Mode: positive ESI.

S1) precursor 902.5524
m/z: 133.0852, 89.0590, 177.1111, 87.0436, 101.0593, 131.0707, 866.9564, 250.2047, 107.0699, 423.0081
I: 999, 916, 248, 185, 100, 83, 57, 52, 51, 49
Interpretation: Tentative composition C39H84NO21+. tR 277 s.
Annotated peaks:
  87.0436 C4H7O2+
  89.0590 C4H9O2+
  101.0593 C5H9O2+
  107.0699 C4H11O3+
  133.0852 C6H13O3+
  177.1111 C8H17O4+
  423.0081 C6H15O21+

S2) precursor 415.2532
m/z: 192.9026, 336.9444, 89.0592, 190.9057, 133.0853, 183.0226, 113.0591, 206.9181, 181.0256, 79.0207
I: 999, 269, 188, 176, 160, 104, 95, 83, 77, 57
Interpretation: The ion is C18H39O10+. Some main peaks are unassigned, so the spectrum may be mixed. tR 341 s.

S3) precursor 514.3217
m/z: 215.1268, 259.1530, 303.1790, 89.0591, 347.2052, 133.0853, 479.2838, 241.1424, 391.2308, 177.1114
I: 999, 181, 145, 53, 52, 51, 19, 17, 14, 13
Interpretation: Ion C23H48NO11+, likely [M+NH4]+ of C23H44O11; structure open. tR 349 s.
Ranked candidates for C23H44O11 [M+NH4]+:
  0.15 O=C(O)CCCCCCCC(=O)OCCOCCOCCOCCOCCOCCOCCO (in silico)
  0.07 O=C(CCCCCCCC(=O)OCCOCCOCCOCCO)OCCOCCOCCO (in silico)
  0.78 not listed
Annotated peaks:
  89.0591 C4H9O2+
  133.0853 C6H13O3+
  215.1268 C11H19O4+
  259.1530 C13H23O5+

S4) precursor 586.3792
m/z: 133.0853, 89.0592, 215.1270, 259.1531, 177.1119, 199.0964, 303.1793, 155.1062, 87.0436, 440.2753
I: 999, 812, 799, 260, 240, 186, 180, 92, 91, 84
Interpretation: Ion C27H56NO12+, likely [M+NH4]+ of C27H52O12; structure open. A better scan would help confirm this. tR 357 s.
Annotated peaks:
  87.0436 C4H7O2+
  89.0592 C4H9O2+
  133.0853 C6H13O3+
  155.1062 C9H15O2+
  177.1119 C8H17O4+
  199.0964 C10H15O4+
  215.1270 C11H19O4+
  259.1531 C13H23O5+
  303.1793 C15H27O6+

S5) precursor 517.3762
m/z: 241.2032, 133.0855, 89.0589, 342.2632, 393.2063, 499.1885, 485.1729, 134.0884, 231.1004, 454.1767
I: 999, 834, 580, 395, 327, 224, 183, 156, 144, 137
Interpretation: Fragments with one fitting formula: 133.0855 C6H13O3+, 89.0589 C4H9O2+. Possible markers: 133.0855 (polyethylene glycol unit), 89.0589 (polyethylene glycol unit). tR 308 s.

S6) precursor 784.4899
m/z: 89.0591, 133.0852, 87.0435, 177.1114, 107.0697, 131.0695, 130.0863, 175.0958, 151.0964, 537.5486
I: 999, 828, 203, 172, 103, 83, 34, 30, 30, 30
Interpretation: Likely HO-PEG17-OH, OCCOCCOCCOCCOCCOCCOCCOCCOCCOCCOCCOCCOCCOCCOCCOCCOCCO (C34H70O18, [M+NH4]+). tR 279 s.
Ranked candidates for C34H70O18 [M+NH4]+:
  0.86 HO-PEG17-OH, OCCOCCOCCOCCOCCOCCOCCOCCOCCOCCOCCOCCOCCOCCOCCOCCOCCO
  0.14 not listed
Annotated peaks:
  87.0435 C4H7O2+
  89.0591 C4H9O2+ from *CCOCCO
  107.0697 C4H11O3+ from *OCCOCCO
  131.0695 C6H11O3+
  133.0852 C6H13O3+ from *CCOCCOCCO
  177.1114 C8H17O4+ from *CCOCCOCCOCCO

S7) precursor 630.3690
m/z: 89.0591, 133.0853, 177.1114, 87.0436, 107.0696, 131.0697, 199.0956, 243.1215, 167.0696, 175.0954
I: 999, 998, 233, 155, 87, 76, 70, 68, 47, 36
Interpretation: Tentative composition C28H56NO14+. tR 346 s.
Annotated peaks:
  87.0436 C4H7O2+
  89.0591 C4H9O2+
  107.0696 C4H11O3+
  131.0697 C6H11O3+
  133.0853 C6H13O3+
  167.0696 C9H11O3+
  177.1114 C8H17O4+
  199.0956 C10H15O4+
  243.1215 C12H19O5+

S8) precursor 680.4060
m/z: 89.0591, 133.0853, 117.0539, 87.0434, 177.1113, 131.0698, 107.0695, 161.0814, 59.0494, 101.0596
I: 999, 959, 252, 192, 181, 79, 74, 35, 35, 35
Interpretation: Ion C29H62NO16+, likely [M+NH4]+ of C29H58O16; structure open. tR 295 s.
Ranked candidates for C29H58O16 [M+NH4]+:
  0.21 O=C(O)CCOCCOCCOCCOCCOCCOCCOCCOCCOCCOCCOCCOCCOCCO
  0.11 COC(=O)COCCOCCOCCOCCOCCOCCOCCOCCOCCOCCOCCOCCOCCO
  0.04 O=COCCOCCOCCOCCOCCOCCOCCOCCOCCOCCOCCOCCOCCOCCO (in silico)
  0.64 not listed
Annotated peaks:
  87.0434 C4H7O2+
  89.0591 C4H9O2+
  107.0695 C4H11O3+
  117.0539 C5H9O3+
  131.0698 C6H11O3+
  133.0853 C6H13O3+
  177.1113 C8H17O4+

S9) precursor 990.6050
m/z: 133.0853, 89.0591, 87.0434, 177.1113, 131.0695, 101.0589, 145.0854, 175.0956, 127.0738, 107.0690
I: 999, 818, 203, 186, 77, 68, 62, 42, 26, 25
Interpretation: Fragments with one fitting formula: 145.0854 C7H13O3+, 133.0853 C6H13O3+, 131.0695 C6H11O3+, 101.0589 C5H9O2+, 89.0591 C4H9O2+, 87.0434 C4H7O2+. Possible markers: 133.0853 (polyethylene glycol unit), 89.0591 (polyethylene glycol unit). tR 287 s.

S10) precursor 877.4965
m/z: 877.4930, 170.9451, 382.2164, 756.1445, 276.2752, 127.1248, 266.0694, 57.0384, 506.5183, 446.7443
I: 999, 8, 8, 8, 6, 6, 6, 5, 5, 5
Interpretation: Tentative composition C38H78NaO20+. This ion alone may not settle the call. tR 292 s.

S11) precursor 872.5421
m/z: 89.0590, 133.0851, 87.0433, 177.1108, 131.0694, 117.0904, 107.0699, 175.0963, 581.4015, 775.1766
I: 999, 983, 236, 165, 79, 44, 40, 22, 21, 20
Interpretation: Likely OCCOCCOCCOCCOCCOCCOCCOCCOCCOCCOCCOCCOCCOCCOCCOCCOCCOCCOCCO (C38H78O20, [M+NH4]+). Class: Organooxygen compounds. tR 290 s.
Ranked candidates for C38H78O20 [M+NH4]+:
  0.73 OCCOCCOCCOCCOCCOCCOCCOCCOCCOCCOCCOCCOCCOCCOCCOCCOCCOCCOCCO
  0.27 not listed
Annotated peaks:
  87.0433 C4H7O2+
  89.0590 C4H9O2+ from *CCOCCO
  117.0904 C6H13O2+
  131.0694 C6H11O3+
  133.0851 C6H13O3+ from *CCOCCOCCO
  177.1108 C8H17O4+ from *CCOCCOCCOCCO

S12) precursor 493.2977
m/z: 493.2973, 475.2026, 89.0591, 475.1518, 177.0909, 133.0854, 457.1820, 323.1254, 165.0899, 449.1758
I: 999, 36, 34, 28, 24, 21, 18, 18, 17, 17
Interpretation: The ion is C22H46NaO10+. This ion alone may not settle the call. tR 330 s.

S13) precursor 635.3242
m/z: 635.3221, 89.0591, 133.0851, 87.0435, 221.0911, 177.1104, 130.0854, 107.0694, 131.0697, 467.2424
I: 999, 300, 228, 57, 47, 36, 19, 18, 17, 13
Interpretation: Fragments with one fitting formula: 133.0851 C6H13O3+, 131.0697 C6H11O3+, 130.0854 C6H12NO2+, 107.0694 C4H11O3+, 89.0591 C4H9O2+, 87.0435 C4H7O2+. Possible markers: 133.0851 (polyethylene glycol unit), 89.0591 (polyethylene glycol unit). tR 322 s.

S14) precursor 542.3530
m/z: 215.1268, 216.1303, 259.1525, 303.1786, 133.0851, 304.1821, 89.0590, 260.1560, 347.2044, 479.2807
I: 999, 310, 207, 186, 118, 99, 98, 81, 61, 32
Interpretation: Fragments with one fitting formula: 133.0851 C6H13O3+, 89.0590 C4H9O2+. tR 349 s.

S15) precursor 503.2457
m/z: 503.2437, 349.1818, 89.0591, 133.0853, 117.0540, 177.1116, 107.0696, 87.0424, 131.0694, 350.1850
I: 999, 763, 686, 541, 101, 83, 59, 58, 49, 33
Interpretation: Fragments with one fitting formula: 133.0853 C6H13O3+, 131.0694 C6H11O3+, 117.0540 C5H9O3+, 107.0696 C4H11O3+, 89.0591 C4H9O2+. Possible markers: 133.0853 (polyethylene glycol unit), 89.0591 (polyethylene glycol unit). tR 327 s.

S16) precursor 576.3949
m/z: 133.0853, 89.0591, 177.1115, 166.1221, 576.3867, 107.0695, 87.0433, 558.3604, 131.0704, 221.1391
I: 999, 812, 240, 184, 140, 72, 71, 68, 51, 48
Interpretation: Ion C26H58NO12+, likely [M+NH4]+ of C26H54O12; structure open. tR 344 s.
Ranked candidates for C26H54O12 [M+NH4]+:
  0.20 CCCCOCCOCCOCCOCCOCCOCCOCCOCCOCCOCCOCCO
  0.04 CC(C)(C)OCCOCCOCCOCCOCCOCCOCCOCCOCCOCCOCCO (in silico)
  0.76 not listed
Annotated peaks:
  87.0433 C4H7O2+
  89.0591 C4H9O2+
  107.0695 C4H11O3+
  131.0704 C6H11O3+
  133.0853 C6H13O3+
  166.1221 C10H16NO+
  177.1115 C8H17O4+
  576.3867 C26H58NO12+ precursor

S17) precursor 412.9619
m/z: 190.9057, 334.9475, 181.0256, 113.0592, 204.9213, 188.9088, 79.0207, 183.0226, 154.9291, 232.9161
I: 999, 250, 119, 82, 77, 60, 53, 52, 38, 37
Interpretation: Reads as inorganic or metal-containing ion. tR 340 s.

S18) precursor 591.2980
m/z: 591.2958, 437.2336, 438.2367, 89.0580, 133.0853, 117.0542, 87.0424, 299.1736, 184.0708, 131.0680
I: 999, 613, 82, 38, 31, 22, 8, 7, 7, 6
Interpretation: Ion C26H48NaO13+, likely [M+Na]+ of C26H48O13; structure open. This ion alone may not settle the call. tR 340 s.
Annotated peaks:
  133.0853 C6H13O3+
  437.2336 C18H38NaO10+
  591.2958 C26H48NaO13+ precursor

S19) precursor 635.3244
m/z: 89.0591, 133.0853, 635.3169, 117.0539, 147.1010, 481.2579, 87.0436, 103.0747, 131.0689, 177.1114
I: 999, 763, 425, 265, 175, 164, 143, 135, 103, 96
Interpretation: Fragments with one fitting formula: 147.1010 C7H15O3+, 133.0853 C6H13O3+, 117.0539 C5H9O3+, 103.0747 C5H11O2+, 89.0591 C4H9O2+, 87.0436 C4H7O2+. Possible markers: 133.0853 (polyethylene glycol unit), 89.0591 (polyethylene glycol unit). tR 348 s.

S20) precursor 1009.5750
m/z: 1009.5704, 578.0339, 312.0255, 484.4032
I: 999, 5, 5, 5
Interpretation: Tentative composition C44H90NaO23+. This ion alone may not settle the call. tR 306 s.
Annotated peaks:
  484.4032 C36H52+•
  1009.5704 C44H90NaO23+ precursor

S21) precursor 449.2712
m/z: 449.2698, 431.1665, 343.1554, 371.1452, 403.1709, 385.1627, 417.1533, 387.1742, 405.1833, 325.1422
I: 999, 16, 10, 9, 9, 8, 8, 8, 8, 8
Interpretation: The ion is C20H42NaO9+. This ion alone may not settle the call. tR 321 s.

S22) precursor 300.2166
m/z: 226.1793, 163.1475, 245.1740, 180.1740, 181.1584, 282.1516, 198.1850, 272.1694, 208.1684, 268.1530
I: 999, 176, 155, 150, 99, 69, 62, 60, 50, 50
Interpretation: Ion C16H30NO4+, likely [M+H]+ of C16H29NO4; structure open. tR 359 s.
Annotated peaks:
  163.1475 C12H19+
  180.1740 C12H22N+
  181.1584 C12H21O+
  198.1850 C12H24NO+
  208.1684 C13H22NO+ loss of C3H8O3
  226.1793 C13H24NO2+ loss of C3H6O2
  245.1740 C13H25O4+ loss of C3H5N

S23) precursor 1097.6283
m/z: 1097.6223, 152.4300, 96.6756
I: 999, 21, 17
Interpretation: Tentative composition C48H98NaO25+. This ion alone may not settle the call. tR 315 s.

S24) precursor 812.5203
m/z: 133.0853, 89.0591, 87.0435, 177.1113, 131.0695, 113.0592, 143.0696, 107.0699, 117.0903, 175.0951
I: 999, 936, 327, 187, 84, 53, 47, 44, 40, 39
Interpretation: Ion C36H78NO18+, likely [M+NH4]+ of C36H74O18; structure open. tR 281 s.
Ranked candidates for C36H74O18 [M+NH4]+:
  0.30 CCC(COCCOCCOCCOCCOCCO)(COCCOCCOCCOCCOCCO)COCCOCCOCCOCCOCCO
  0.05 CCC(COCCOCCOCCOCCO)(COCCOCCOCCOCCO)COCCOCCOCCOCCOCCOCCOCCO (in silico)
  0.04 CCC(CO)(COCCOCCOCCOCCOCCOCCOCCO)COCCOCCOCCOCCOCCOCCOCCOCCO (in silico)
  0.61 not listed
Annotated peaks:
  87.0435 C4H7O2+
  89.0591 C4H9O2+
  107.0699 C4H11O3+
  113.0592 C6H9O2+
  117.0903 C6H13O2+
  131.0695 C6H11O3+
  133.0853 C6H13O3+
  143.0696 C7H11O3+
  177.1113 C8H17O4+

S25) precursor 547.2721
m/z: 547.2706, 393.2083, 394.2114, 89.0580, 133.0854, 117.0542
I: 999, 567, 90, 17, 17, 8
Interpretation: Tentative composition C24H44NaO12+. tR 333 s.
Annotated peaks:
  393.2083 C16H34NaO9+
  547.2706 C24H44NaO12+ precursor

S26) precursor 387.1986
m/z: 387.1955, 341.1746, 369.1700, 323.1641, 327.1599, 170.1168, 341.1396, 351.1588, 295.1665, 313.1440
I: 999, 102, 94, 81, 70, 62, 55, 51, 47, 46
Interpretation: The ion is C17H32NaO8+. This ion alone may not settle the call. tR 328 s.

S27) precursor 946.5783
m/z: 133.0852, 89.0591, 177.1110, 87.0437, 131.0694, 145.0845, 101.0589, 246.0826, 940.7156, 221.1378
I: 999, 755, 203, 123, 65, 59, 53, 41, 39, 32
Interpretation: Ion C41H88NO22+, likely [M+NH4]+ of C41H84O22; structure open. tR 281 s.
Annotated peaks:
  87.0437 C4H7O2+
  89.0591 C4H9O2+
  101.0589 C5H9O2+
  131.0694 C6H11O3+
  133.0852 C6H13O3+
  145.0845 C7H13O3+
  177.1110 C8H17O4+

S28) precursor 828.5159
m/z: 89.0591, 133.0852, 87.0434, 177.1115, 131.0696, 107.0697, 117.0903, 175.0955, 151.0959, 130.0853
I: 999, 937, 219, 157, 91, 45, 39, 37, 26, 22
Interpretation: Likely OCCOCCOCCOCCOCCOCCOCCOCCOCCOCCOCCOCCOCCOCCOCCOCCOCCOCCO (C36H74O19, [M+NH4]+). tR 285 s.
Ranked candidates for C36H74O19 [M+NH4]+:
  0.70 OCCOCCOCCOCCOCCOCCOCCOCCOCCOCCOCCOCCOCCOCCOCCOCCOCCOCCO
  0.30 not listed
Annotated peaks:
  87.0434 C4H7O2+
  89.0591 C4H9O2+ from *CCOCCO
  107.0697 C4H11O3+ from *OCCOCCO
  131.0696 C6H11O3+
  133.0852 C6H13O3+ from *CCOCCOCCO
  177.1115 C8H17O4+ from *CCOCCOCCOCCO

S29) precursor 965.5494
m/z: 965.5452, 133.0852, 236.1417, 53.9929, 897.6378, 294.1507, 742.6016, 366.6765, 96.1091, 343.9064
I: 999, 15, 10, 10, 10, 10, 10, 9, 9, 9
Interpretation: The ion is C42H86NaO22+. This ion alone may not settle the call. tR 302 s.

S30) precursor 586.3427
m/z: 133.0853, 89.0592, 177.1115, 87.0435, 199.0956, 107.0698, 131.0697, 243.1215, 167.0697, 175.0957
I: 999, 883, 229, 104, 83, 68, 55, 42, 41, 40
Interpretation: Ion C26H52NO13+, likely [M+NH4]+ of C26H48O13; structure open. tR 341 s.
Annotated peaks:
  87.0435 C4H7O2+
  89.0592 C4H9O2+
  107.0698 C4H11O3+
  131.0697 C6H11O3+
  133.0853 C6H13O3+
  167.0697 C9H11O3+
  177.1115 C8H17O4+
  199.0956 C10H15O4+
  243.1215 C12H19O5+

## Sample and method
Source given for the study: environmental samples
Instrument: LTQ Orbitrap Elite
Material: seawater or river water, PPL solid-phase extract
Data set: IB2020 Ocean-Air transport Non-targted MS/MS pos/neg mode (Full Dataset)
